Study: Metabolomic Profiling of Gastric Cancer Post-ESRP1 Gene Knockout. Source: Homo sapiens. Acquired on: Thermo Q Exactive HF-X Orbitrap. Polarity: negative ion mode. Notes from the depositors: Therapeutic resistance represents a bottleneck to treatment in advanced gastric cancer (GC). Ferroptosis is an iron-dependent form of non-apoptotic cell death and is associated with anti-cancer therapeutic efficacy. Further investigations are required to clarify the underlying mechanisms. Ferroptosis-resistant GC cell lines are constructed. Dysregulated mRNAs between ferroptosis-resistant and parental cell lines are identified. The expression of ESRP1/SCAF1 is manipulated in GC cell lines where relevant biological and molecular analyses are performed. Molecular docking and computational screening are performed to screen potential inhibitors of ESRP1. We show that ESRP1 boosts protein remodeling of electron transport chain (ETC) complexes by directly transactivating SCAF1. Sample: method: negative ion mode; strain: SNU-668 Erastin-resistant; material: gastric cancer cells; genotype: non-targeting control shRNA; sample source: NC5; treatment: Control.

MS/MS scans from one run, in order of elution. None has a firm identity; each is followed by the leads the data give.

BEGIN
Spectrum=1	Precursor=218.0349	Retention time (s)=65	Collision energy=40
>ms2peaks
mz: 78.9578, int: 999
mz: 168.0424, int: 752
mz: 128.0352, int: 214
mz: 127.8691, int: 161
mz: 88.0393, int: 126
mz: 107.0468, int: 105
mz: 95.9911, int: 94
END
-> Tentatively Phosphocholine, C[N+](C)(C)CCOP(=O)([O-])O (C5H14NO4P, [M+Cl]-).

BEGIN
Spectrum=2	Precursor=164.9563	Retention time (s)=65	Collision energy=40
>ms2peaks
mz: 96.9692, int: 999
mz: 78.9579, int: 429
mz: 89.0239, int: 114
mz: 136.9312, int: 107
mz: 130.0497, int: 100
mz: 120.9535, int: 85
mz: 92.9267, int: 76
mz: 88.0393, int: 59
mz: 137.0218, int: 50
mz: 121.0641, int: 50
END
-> Unassigned. The spectrum may be mixed.

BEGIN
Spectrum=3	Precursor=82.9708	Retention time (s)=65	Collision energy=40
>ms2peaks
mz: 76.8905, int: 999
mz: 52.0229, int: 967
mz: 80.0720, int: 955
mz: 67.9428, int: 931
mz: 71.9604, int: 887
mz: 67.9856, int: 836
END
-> Likely inorganic or metal-containing ion. Confidence 0.65.
